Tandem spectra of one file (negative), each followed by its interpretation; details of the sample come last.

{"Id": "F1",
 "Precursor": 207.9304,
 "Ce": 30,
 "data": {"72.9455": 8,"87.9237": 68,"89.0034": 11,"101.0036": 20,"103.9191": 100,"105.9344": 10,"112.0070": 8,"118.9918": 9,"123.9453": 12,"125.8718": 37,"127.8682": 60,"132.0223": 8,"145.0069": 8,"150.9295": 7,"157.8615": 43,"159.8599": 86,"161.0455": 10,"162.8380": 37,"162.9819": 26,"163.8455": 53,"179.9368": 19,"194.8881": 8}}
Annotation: Reads as inorganic or metal-containing ion. (p = 0.80). tR 1344 s.

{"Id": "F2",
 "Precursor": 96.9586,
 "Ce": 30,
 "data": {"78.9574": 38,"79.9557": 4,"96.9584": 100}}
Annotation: Reads as inorganic or metal-containing ion. (p = 0.65). tR 1351 s.

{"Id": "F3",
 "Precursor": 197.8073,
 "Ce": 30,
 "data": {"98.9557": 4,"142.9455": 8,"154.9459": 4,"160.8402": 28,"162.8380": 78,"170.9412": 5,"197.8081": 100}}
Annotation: Reads as inorganic or metal-containing ion. (p = 0.80). tR 1354 s.

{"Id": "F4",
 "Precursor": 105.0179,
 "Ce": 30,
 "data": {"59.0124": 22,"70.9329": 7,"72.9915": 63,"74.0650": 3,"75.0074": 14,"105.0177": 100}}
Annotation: Precursor loses CH2O to 75.0074, CH4O to 72.9915, CH2O2 to 59.0124. No formula scored well. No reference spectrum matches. tR 1359 s.

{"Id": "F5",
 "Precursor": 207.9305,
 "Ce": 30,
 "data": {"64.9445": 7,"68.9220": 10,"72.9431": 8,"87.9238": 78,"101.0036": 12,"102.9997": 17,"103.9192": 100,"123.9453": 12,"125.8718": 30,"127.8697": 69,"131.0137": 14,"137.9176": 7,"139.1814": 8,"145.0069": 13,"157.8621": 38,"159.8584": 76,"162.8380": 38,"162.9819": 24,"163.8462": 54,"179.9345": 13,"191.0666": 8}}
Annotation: Reads as inorganic or metal-containing ion. (p = 0.80). tR 1365 s.

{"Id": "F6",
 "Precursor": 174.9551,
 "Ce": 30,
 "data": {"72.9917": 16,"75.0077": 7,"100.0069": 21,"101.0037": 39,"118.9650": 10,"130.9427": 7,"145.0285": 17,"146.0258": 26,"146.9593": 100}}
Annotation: Precursor loses CO to 146.9593. No formula scored well. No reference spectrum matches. tR 1370 s.

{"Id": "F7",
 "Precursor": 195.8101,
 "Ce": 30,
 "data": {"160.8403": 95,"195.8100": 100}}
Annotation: Reads as inorganic or metal-containing ion. (p = 0.80). tR 1371 s.

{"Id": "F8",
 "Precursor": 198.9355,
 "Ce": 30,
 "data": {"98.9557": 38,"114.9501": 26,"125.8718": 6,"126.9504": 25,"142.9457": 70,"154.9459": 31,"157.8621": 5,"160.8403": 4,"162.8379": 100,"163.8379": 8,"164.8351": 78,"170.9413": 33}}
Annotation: Reads as inorganic or metal-containing ion. (p = 0.80). tR 1372 s.

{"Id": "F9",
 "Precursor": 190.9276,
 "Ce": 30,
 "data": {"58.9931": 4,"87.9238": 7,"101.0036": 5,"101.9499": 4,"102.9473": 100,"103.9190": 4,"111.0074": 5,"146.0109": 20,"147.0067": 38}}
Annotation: Reads as inorganic or metal-containing ion. This scan alone may not settle the call. (p = 0.78). tR 1374 s.

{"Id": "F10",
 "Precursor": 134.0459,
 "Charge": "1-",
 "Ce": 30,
 "data": {"57.0071": 6,"75.0074": [17, "C2H3O3- (loss of C2H5NO)"],"107.0350": [15, "C3H7O4- (loss of HCN)"],"134.0453": [100, "precursor"]}}
Annotation: C4H8NO4-; most likely C4H9NO4 as [M-H]-. No structure assigned. This scan alone may not settle the call. (p = 0.83). tR 1376 s.
Possible structures for C4H9NO4 [M-H]- (probability): 0.10 3-amino-2,3-dihydroxybutanoic acid, CC(N)(O)C(O)C(=O)O | 0.03 2-(2-hydroxyethylamino)oxyacetic acid, O=C(O)CONCCO | 0.03 2-(1-hydroxyethylamino)oxyacetic acid, CC(O)NOCC(=O)O | 0.03 2-[2-(hydroxyamino)ethoxy]acetic acid, O=C(O)COCCNO | 0.81 other

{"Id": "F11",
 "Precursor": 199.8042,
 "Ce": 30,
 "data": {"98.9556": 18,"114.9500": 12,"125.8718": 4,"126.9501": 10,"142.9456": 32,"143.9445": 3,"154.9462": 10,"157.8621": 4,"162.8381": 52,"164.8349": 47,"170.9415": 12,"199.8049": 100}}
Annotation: Reads as inorganic or metal-containing ion. (p = 0.80). tR 1382 s.

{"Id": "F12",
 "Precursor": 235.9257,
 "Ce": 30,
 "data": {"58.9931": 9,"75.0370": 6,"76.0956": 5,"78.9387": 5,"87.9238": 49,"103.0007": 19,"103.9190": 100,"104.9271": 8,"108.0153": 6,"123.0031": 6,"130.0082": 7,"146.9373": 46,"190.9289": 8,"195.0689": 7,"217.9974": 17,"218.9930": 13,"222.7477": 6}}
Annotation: Reads as inorganic or metal-containing ion. (p = 0.80). tR 1392 s.

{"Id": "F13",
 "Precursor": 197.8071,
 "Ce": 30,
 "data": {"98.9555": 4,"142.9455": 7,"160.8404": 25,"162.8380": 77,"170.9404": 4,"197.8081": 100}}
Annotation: Reads as inorganic or metal-containing ion. (p = 0.80). tR 1395 s.

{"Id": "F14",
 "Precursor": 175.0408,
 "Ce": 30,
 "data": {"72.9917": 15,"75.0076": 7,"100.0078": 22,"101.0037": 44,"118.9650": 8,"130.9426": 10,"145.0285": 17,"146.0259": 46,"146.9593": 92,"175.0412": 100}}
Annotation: Precursor loses CH2O to 145.0285, C2H5NO2 to 100.0078. No formula scored well. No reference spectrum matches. tR 1396 s.

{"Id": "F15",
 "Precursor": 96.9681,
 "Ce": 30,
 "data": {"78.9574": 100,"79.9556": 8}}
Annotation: Reads as inorganic or metal-containing ion. (p = 0.65). tR 1404 s.

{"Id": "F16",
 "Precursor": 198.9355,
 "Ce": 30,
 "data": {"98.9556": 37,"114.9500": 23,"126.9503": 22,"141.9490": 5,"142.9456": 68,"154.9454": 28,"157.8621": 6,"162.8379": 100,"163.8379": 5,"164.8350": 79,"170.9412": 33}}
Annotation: Reads as inorganic or metal-containing ion. (p = 0.80). tR 1404 s.

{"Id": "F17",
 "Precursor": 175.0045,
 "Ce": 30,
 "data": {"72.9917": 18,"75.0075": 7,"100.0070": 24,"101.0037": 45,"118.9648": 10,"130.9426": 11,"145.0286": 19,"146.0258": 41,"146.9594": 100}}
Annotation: Precursor loses C2H2O3 to 101.0037. No formula scored well. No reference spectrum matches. tR 1405 s.

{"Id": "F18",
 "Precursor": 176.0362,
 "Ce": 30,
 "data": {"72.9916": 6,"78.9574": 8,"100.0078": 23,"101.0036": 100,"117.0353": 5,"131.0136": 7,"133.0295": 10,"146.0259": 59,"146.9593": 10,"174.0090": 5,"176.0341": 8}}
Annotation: Precursor loses HNCO to 133.0295, C2H5NO2 to 101.0036. No formula scored well. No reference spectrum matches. tR 1406 s.

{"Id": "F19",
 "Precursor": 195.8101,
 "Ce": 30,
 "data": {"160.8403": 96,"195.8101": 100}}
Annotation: Reads as inorganic or metal-containing ion. (p = 0.80). tR 1413 s.

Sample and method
Organism: Homo sapiens
Mass spectrometer: Agilent 6545 QTOF
Material: breast cancer cells
Genotype: control (empty vector)
Strain: MDA-MB-231
Extract: 80% methanol
Sample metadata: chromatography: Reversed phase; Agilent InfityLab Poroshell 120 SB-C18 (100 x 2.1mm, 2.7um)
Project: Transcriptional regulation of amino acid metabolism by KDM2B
